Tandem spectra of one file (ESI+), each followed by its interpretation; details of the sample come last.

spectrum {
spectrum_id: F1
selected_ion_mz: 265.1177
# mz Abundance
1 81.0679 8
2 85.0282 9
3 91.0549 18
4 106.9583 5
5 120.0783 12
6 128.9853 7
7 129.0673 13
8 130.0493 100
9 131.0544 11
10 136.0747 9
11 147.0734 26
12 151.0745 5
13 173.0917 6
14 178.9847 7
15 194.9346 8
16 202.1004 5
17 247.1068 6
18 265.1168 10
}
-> Peaks explained: 247.1068 C13H15N2O3+, 173.0917 C7H13N2O3+, 136.0747 C8H10NO+, 130.0493 C5H8NO3+, 91.0549 C7H7+, 85.0282 C4H5O2+. Tentatively Phenylacetylglutamine, NC(=O)CCC(NC(=O)Cc1ccccc1)C(=O)O (C13H16N2O4, [M+H]+). Retention 2.3 min.
Possible structures for C13H16N2O4 [M+H]+ (probability): Phenylacetylglutamine, NC(=O)CCC(NC(=O)Cc1ccccc1)C(=O)O (58%); none of these (42%)

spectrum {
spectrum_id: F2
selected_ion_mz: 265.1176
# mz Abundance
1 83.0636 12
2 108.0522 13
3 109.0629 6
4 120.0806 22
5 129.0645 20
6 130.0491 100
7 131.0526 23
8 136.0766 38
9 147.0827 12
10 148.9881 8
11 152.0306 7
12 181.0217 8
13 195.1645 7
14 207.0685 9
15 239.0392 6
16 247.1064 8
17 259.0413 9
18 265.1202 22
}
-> Assigned ions: 130.0491 C5H8NO3+, 129.0645 C5H9N2O2+, 120.0806 C8H10N+. Tentatively Phenylacetylglutamine, NC(=O)CCC(NC(=O)Cc1ccccc1)C(=O)O (C13H16N2O4, [M+H]+). Class: Carboxylic acids and derivatives. Retention 2.3 min.
Possible structures for C13H16N2O4 [M+H]+ (probability): Phenylacetylglutamine, NC(=O)CCC(NC(=O)Cc1ccccc1)C(=O)O (58%); none of these (42%)

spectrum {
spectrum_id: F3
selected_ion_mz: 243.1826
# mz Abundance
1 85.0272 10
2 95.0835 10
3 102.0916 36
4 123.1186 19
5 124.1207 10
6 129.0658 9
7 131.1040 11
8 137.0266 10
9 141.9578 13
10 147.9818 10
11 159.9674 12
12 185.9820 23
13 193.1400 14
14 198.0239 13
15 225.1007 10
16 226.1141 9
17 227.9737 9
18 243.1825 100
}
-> Fragments with one fitting formula: 129.0658 C5H9N2O2+, 102.0916 C5H12NO+. Retention 2.3 min.

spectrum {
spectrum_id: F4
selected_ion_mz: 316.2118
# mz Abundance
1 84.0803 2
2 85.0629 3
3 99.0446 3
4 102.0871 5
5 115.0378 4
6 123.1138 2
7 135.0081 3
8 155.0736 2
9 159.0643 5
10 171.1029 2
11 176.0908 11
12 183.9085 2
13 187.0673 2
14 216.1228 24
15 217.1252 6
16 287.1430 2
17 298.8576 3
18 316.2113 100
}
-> Fragments: 216.1228 C10H18NO4+, 176.0908 C7H14NO4+. Ion C16H30NO5+, likely [M+H]+ of C16H29NO5; structure open. Retention 2.3 min.
Possible structures for C16H29NO5 [M+H]+ (probability): COC(=O)CCC(=O)OCCN1C(C)(C)CC(O)CC1(C)C (38%); C=C(CC(=O)OC)OOCCN1C(C)(C)CC(O)CC1(C)C (19%); none of these (43%)

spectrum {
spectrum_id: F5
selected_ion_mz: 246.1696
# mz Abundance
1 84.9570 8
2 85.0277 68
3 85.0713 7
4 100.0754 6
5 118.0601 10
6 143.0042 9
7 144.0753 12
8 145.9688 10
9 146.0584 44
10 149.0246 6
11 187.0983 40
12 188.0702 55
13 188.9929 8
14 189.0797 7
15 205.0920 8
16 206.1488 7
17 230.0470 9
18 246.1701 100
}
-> Main product ions: 100.0754 C5H10NO+, 85.0277 C4H5O2+. The ion is C12H24NO4+. Retention 2.3 min.

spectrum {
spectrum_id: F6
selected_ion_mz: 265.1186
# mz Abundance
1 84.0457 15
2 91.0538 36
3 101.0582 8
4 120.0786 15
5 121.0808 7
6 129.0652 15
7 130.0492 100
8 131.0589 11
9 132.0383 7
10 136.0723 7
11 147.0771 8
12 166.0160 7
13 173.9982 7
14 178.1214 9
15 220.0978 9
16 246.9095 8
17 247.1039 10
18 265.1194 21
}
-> Tentatively Phenylacetylglutamine, NC(=O)CCC(NC(=O)Cc1ccccc1)C(=O)O (C13H16N2O4, [M+H]+). Retention 2.3 min.
Possible structures for C13H16N2O4 [M+H]+ (probability): Phenylacetylglutamine, NC(=O)CCC(NC(=O)Cc1ccccc1)C(=O)O (58%); none of these (42%)

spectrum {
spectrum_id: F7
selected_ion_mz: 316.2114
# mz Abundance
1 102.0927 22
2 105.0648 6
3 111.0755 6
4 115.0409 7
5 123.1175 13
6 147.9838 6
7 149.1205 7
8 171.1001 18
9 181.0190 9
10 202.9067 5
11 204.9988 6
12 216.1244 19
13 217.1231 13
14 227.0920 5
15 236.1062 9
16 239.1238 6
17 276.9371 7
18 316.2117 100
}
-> Ion formula probably C16H30NO5+. This scan alone may not settle the call. Retention 2.3 min.

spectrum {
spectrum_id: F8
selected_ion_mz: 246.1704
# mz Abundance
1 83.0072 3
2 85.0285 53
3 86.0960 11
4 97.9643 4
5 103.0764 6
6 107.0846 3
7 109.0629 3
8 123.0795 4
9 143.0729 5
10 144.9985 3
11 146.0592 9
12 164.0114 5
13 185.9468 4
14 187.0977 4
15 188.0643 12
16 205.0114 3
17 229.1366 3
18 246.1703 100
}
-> Peaks explained: 86.0960 C5H12N+, 85.0285 C4H5O2+. Ion formula probably C12H24NO4+. Retention 2.4 min.

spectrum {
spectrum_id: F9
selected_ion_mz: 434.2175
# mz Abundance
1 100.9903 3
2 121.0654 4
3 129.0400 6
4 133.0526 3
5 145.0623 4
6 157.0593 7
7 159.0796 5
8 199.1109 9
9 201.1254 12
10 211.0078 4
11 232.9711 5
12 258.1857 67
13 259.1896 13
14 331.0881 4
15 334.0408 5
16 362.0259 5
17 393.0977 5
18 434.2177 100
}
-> Neutral losses: C6H8O6 to 258.1857. Fragment formulas: 199.1109 C14H15O+, 159.0796 C11H11O+, 121.0654 C8H9O+. Ion formula probably C23H32NO7+. Retention 2.4 min.

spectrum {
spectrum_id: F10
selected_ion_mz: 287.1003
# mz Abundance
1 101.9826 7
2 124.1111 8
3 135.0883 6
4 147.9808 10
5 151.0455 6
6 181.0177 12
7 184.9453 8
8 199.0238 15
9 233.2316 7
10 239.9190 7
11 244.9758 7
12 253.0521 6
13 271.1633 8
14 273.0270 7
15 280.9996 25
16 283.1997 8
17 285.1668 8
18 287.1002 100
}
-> Ion formula probably C13H16N2NaO4+. This scan alone may not settle the call. Retention 2.4 min.

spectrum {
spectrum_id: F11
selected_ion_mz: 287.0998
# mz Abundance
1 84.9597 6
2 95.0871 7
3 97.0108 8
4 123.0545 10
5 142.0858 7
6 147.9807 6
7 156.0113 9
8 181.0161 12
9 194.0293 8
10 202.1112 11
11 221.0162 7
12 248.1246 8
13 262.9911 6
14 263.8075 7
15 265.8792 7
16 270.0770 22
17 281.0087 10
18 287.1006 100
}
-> Ion formula probably C13H16N2NaO4+. This scan alone may not settle the call. Retention 2.4 min.

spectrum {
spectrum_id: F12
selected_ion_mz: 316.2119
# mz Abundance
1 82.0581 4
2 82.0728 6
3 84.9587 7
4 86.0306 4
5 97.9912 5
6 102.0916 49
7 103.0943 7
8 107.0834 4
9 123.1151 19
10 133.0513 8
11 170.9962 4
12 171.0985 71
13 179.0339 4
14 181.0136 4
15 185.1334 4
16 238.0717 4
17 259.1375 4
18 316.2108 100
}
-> Ion formula probably C16H30NO5+. This scan alone may not settle the call. Retention 2.5 min.

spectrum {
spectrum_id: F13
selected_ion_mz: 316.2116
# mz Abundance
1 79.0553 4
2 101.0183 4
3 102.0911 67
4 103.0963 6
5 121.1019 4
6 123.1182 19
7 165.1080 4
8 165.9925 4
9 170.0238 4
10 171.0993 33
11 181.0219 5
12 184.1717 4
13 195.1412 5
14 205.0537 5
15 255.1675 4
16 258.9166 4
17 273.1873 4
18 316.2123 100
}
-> Ion formula probably C16H30NO5+. Retention 2.5 min.

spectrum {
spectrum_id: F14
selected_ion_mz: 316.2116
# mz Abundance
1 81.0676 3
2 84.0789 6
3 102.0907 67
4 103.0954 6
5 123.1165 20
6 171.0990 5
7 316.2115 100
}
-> Ion C16H30NO5+, likely [M+H]+ of C16H29NO5; structure open. This scan alone may not settle the call. Retention 2.5 min.
Possible structures for C16H29NO5 [M+H]+ (probability): COC(=O)CCC(=O)OCCN1C(C)(C)CC(O)CC1(C)C (16%); none of these (84%)

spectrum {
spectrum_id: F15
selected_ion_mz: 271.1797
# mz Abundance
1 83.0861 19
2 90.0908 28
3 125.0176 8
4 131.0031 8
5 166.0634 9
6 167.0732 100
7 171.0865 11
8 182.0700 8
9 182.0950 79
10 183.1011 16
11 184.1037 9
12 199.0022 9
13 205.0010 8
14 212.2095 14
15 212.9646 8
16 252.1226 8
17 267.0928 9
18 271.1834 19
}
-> Fragment formulas: 182.0950 C13H12N+, 90.0908 C4H12NO+, 83.0861 C6H11+. Tentatively Doxylamine, CN(C)CCOC(C)(c1ccccc1)c1ccccn1 (C17H22N2O, [M+H]+). Retention 2.5 min.
Possible structures for C17H22N2O [M+H]+ (probability): Doxylamine, CN(C)CCOC(C)(c1ccccc1)c1ccccn1 (58%); CNCCCOC(C)(c1ccccc1)c1ccccn1 (in silico) (3%); none of these (39%)

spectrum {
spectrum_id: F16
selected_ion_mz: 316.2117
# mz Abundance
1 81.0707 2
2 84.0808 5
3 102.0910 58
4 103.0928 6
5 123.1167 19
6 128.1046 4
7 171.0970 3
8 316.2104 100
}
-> Ion C16H30NO5+, likely [M+H]+ of C16H29NO5; structure open. This scan alone may not settle the call. Retention 2.5 min.
Possible structures for C16H29NO5 [M+H]+ (probability): COC(=O)CCC(=O)OCCN1C(C)(C)CC(O)CC1(C)C (16%); none of these (84%)

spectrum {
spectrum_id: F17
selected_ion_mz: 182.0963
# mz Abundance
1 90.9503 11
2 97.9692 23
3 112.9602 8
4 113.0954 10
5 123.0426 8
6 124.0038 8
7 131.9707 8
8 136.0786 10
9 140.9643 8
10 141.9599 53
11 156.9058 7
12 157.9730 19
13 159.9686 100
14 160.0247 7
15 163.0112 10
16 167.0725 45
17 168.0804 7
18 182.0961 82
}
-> Ion formula probably C13H12N+. This spectrum alone may not be enough to confirm it. Much of the strong signal is not assigned to this ion. Retention 2.5 min.

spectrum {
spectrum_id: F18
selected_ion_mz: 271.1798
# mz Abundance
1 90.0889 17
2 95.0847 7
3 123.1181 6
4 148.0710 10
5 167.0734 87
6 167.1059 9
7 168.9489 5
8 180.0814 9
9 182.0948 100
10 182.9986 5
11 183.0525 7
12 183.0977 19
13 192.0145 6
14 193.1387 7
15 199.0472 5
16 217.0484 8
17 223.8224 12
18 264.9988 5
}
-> The ion is C17H23N2O+. This scan alone may not settle the call. Retention 2.5 min.

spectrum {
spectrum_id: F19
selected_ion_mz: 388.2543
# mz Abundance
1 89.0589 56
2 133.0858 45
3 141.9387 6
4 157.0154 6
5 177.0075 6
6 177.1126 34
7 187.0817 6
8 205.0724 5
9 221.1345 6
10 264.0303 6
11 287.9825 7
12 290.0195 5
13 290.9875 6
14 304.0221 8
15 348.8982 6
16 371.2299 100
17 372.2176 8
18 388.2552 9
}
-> Ion formula probably C16H38NO9+. This scan alone may not settle the call. Retention 2.7 min.

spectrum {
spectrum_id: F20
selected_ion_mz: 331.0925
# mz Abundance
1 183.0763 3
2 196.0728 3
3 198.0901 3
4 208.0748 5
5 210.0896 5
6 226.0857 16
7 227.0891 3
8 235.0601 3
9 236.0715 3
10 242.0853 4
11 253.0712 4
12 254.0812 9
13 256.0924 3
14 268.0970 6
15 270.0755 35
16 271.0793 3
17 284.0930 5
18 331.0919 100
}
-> Fragments: 270.0755 C15H12NO4+, 254.0812 C15H12NO3+, 226.0857 C14H12NO2+, 208.0748 C14H10NO+, 198.0901 C13H12NO+, 183.0763 C8H11N2O3+. Tentatively COC(=O)c1c(C)nc(C)c(C(=O)O)c1-c1ccccc1[N+](=O)[O-] (C16H14N2O6, [M+H]+). Retention 2.7 min.
Possible structures for C16H14N2O6 [M+H]+ (probability): COC(=O)c1c(C)nc(C)c(C(=O)O)c1-c1ccccc1[N+](=O)[O-] (69%); none of these (31%)

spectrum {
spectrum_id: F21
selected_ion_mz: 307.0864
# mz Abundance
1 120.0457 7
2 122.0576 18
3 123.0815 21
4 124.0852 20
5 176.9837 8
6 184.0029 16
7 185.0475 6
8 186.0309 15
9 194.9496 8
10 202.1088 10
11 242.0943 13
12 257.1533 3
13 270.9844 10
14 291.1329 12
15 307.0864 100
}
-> The ion is C13H15N4O3S+. This scan alone may not settle the call. Retention 2.7 min.

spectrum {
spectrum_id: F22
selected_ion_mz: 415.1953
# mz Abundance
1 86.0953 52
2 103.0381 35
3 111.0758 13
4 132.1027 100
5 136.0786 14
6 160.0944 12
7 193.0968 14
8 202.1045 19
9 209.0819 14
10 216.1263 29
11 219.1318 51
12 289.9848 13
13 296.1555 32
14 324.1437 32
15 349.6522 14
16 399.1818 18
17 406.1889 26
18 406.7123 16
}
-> Fragments with one fitting formula: 103.0381 C4H7O3+. Retention 2.8 min.

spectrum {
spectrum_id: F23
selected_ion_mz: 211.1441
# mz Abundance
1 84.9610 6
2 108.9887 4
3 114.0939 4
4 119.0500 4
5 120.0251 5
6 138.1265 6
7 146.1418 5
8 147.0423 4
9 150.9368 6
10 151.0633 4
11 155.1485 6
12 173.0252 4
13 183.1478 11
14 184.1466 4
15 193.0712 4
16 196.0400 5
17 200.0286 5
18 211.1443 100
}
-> Neutral losses: CO to 183.1478. Main product ions: 183.1478 C10H19N2O+, 138.1265 C9H16N+. [M+H]+ of C11H18N2O2; a weak lead is Cyclo(proline-leucine), CC(C)CC1NC(=O)C2CCCN2C1=O or something close to it. Retention 2.8 min.

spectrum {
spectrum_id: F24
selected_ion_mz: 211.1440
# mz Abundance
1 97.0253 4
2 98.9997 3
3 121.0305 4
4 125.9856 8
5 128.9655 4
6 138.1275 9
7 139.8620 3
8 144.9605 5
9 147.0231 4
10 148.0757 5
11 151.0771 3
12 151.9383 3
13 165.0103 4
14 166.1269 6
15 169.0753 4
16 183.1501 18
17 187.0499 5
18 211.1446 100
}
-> Fragments: 148.0757 C9H10NO+, 138.1275 C9H16N+. Ion C11H19N2O2+, likely [M+H]+ of C11H18N2O2; structure open. Retention 2.8 min.

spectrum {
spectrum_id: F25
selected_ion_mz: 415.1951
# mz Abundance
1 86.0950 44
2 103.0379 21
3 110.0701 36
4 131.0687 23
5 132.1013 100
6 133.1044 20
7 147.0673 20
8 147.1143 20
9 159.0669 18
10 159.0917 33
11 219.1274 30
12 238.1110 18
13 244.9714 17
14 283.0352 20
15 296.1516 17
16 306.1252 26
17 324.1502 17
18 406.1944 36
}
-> Fragments with one fitting formula: 159.0917 C10H11N2+, 132.1013 C6H14NO2+. Often a marker: 159.0917 (tryptophan immonium); isomers are possible. Retention 2.8 min.

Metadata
Source: Homo sapiens
MS platform: maXis 4G
Preparation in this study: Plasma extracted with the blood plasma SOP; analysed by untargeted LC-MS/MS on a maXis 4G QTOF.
Clinical group: healthy
Material: blood plasma
Dataset: Nobel twin study blood plasma
Tags: blood, serum, twins, NAFLD, Cirrhosis
MassIVE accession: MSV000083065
